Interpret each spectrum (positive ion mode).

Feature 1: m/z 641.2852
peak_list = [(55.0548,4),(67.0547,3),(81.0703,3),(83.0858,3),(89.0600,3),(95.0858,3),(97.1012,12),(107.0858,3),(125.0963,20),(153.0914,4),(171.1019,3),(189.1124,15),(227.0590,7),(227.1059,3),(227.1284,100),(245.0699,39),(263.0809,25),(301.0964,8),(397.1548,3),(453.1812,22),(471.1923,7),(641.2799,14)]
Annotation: By mass alone: 125.0963 C8H13O+, 97.1012 C7H13+. Ranked ion formulas (unconfirmed): C29H45N4O10S+ (score 0.09, explains 100%). RT 5.6 min.

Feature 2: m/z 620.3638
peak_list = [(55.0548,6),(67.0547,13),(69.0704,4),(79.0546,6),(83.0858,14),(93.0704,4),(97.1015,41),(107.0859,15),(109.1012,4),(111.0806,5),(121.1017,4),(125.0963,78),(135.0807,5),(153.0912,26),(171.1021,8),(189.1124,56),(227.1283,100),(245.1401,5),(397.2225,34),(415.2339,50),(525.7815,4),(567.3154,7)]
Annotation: Tentative composition C30H54NO12+. RT 5.6 min.
Fragment ions: m/z 55.0548 C4H7+ | m/z 67.0547 C5H7+ | m/z 69.0704 C5H9+ | m/z 79.0546 C6H7+ | m/z 83.0858 C6H11+ | m/z 93.0704 C7H9+ | m/z 97.1015 C7H13+ | m/z 107.0859 C8H11+ | m/z 109.1012 C8H13+ | m/z 111.0806 C7H11O+ | m/z 121.1017 C9H13+ | m/z 125.0963 C8H13O+ | m/z 135.0807 C9H11O+ | m/z 153.0912 C9H13O2+ | m/z 171.1021 C9H15O3+ | m/z 189.1124 C9H17O4+ | m/z 227.1283 C12H19O4+ | m/z 397.2225 C21H33O7+ | m/z 415.2339 C21H35O8+ | m/z 567.3154 C30H47O10+ (loss of 2 H2O + NH3)

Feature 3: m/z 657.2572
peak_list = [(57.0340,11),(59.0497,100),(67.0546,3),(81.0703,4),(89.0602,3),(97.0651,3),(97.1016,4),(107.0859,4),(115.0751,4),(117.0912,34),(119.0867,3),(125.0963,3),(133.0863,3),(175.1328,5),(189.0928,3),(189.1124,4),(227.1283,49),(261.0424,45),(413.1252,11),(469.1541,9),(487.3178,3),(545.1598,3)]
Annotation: By mass alone: 117.0912 C6H13O2+, 59.0497 C3H7O+, 57.0340 C3H5O+. Ranked ion formulas (unconfirmed): C38H38N2NaO7+ (score 0.09, explains 95%). RT 5.6 min.

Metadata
Species: Homo sapiens
MS platform: Q Exactive
Preparation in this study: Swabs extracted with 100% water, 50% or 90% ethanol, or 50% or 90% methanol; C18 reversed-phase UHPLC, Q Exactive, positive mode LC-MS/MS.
Extract: 50% methanol
Material: feces
Swab type: S3
Method: C18 RP-UHPLC Q Exactive positive
Dataset: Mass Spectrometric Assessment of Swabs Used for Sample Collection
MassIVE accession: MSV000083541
